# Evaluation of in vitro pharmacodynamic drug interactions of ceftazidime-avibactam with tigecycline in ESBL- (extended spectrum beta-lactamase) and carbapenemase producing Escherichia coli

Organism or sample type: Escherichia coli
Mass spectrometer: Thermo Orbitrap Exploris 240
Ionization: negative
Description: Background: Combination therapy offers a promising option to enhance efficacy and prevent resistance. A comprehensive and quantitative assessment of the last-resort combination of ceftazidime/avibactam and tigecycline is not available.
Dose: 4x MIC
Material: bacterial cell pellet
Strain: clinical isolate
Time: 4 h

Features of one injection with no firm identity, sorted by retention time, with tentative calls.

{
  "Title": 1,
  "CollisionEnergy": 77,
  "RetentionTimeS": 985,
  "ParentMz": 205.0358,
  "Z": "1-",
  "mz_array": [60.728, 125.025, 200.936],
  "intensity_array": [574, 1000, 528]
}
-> Ion formula C7H9O7-; adduct and structure open. A better scan would help confirm this. Some main peaks are unassigned, so the spectrum may be mixed.

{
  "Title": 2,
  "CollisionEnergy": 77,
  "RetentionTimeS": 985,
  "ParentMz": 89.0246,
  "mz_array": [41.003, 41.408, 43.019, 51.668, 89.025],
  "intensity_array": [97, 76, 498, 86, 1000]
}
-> Losses from the precursor: CH2O2 to 43.019. Assigned ions: 43.019 C2H3O-, 41.003 C2HO-. Ion formula C3H5O3-; adduct and structure open. Confidence 1.00.

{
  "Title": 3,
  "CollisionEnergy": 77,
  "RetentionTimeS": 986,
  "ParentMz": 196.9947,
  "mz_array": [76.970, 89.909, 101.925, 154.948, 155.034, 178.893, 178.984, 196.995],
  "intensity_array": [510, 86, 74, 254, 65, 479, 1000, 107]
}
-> Likely inorganic or metal-containing ion. Confidence 0.80.

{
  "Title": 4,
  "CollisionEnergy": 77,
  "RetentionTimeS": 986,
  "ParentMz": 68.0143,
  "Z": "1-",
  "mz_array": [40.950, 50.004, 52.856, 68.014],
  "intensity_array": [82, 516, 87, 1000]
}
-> Losses from the precursor: H2O to 50.004. Likely formula C3H3NO ([M-H]-, ion C3H2NO-). Confidence 0.97.
Possible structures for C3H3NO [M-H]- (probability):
2-aminocycloprop-2-en-1-one, Nc1cc1=O (0.04)
Propiolamide, C#CC(N)=O (0.04)
3-oxopropanenitrile, N#CCC=O (0.03)
something else (0.89)

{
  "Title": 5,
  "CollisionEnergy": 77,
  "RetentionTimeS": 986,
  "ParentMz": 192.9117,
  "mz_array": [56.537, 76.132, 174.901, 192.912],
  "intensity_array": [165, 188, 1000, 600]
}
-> Likely inorganic or metal-containing ion. A better scan would help confirm this. Confidence 0.78.

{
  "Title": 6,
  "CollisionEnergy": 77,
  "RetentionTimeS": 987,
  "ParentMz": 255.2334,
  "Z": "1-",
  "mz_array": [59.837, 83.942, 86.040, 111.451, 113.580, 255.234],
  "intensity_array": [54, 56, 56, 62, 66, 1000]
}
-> Ion formula C16H31O2-; adduct and structure open. A better scan would help confirm this.

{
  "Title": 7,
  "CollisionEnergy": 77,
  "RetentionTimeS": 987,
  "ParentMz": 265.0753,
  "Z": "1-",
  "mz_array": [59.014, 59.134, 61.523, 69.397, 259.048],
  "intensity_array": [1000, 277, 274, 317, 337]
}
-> Best ion formula, uncertain: C10H17O6S-. A better scan would help confirm this. Some main peaks are unassigned, so the spectrum may be mixed.

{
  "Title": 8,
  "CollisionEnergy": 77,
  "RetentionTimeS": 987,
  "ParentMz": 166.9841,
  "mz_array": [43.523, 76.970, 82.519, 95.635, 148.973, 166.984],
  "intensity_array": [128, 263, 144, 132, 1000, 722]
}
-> Likely inorganic or metal-containing ion. Confidence 0.80.
